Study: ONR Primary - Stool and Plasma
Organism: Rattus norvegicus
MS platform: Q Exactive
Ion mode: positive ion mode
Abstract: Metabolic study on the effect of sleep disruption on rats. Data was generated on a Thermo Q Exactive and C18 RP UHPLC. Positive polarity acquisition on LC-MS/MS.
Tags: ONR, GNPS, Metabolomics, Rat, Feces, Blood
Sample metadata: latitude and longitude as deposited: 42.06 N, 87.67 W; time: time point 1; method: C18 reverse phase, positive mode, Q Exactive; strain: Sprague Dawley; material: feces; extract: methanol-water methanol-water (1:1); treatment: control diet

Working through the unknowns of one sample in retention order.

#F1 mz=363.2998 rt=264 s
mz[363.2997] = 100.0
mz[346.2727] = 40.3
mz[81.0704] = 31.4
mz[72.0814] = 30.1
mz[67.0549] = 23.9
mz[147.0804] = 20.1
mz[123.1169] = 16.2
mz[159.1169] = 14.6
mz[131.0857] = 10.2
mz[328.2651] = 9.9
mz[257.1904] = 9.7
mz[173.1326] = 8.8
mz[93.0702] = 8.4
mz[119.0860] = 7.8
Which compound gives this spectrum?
C22H39N2O2+; most likely C22H38N2O2 as [M+H]+. No structure assigned.
Fragment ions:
- m/z 363.2997 precursor
- m/z 328.2651 C22H34NO+ (H2O + NH3 lost)
- m/z 173.1326 C13H17+ (C9H22N2O2 lost)
- m/z 159.1169 C12H15+
- m/z 147.0804 C10H11O+
- m/z 131.0857 C10H11+
- m/z 123.1169 C9H15+
- m/z 119.0860 C9H11+
- m/z 93.0702 C7H9+
- m/z 81.0704 C6H9+
- m/z 72.0814 C4H10N+
- m/z 67.0549 C5H7+

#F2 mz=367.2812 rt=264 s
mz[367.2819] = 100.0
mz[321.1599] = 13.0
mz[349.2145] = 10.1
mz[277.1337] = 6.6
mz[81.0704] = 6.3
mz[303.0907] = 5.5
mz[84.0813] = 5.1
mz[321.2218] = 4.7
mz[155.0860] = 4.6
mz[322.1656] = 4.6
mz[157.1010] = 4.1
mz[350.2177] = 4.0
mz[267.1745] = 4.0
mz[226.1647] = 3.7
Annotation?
Small ions: 157.1010 C12H13+, 155.0860 C12H11+, 84.0813 C5H10N+, 81.0704 C6H9+. Commonly read as 84.0813 (lysine or pipecolate immonium), though other structures fit.

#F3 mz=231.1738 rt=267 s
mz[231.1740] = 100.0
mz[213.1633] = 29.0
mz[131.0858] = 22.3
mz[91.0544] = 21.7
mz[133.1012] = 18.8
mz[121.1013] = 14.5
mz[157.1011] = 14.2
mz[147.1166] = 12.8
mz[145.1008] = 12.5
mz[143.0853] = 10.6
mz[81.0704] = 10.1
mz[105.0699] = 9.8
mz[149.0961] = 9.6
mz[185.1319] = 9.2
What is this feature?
Mass differences fit H2O to 213.1633, C2H6O to 185.1319. Small ions: 157.1011 C12H13+, 147.1166 C11H15+, 145.1008 C11H13+, 143.0853 C11H11+, 133.1012 C10H13+, 131.0858 C10H11+, 121.1013 C9H13+, 105.0699 C8H9+, 91.0544 C7H7+, 81.0704 C6H9+. Commonly read as 91.0544 (benzyl or tropylium), though other structures fit.

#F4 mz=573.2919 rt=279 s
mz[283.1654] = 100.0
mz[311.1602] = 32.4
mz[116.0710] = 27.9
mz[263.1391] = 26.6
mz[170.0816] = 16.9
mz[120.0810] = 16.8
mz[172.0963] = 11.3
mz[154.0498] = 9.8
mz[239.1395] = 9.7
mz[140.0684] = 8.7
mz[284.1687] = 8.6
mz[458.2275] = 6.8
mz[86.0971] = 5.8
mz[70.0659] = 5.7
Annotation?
Small ions: 170.0816 C8H12NO3+, 120.0810 C8H10N+, 116.0710 C5H10NO2+, 86.0971 C5H12N+, 70.0659 C4H8N+. Commonly read as 120.0810 (phenylalanine immonium), though other structures fit.

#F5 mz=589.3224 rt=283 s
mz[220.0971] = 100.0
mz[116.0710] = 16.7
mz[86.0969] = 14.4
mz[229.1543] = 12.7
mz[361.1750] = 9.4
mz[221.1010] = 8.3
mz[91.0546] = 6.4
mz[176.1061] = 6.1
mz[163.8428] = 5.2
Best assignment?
Ion formula probably C30H45N4O8+.
Fragment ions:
- m/z 361.1750 C19H25N2O5+
- m/z 229.1543 C11H21N2O3+
- m/z 220.0971 C12H14NO3+
- m/z 116.0710 C5H10NO2+
- m/z 91.0546 C7H7+
- m/z 86.0969 C5H12N+

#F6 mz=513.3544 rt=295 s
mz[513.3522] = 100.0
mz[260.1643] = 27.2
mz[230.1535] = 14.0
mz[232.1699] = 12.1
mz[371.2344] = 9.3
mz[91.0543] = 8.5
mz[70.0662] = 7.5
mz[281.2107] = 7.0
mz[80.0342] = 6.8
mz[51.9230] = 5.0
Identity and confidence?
Small ions: 91.0543 C7H7+. Commonly read as 91.0543 (benzyl or tropylium), though other structures fit.

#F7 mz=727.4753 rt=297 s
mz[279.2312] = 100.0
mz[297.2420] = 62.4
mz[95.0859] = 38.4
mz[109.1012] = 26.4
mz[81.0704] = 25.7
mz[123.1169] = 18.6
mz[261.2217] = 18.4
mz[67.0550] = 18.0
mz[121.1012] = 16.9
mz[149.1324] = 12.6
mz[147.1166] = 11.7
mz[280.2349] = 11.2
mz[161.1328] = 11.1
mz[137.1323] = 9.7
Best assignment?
Small ions: 161.1328 C12H17+, 149.1324 C11H17+, 147.1166 C11H15+, 137.1323 C10H17+, 123.1169 C9H15+, 121.1012 C9H13+, 109.1012 C8H13+, 95.0859 C7H11+, 81.0704 C6H9+, 67.0550 C5H7+. Ranked ion formulas (unconfirmed): C41H68NaO9+, score 0.19; C43H67O9+, score 0.13.

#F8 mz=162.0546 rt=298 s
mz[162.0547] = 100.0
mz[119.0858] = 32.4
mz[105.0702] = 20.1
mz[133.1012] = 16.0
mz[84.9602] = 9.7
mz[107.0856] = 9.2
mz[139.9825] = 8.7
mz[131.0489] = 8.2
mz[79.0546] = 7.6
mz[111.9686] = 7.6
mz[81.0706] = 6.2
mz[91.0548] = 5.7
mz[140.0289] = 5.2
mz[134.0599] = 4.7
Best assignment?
Ion formula probably C9H8NO2+.
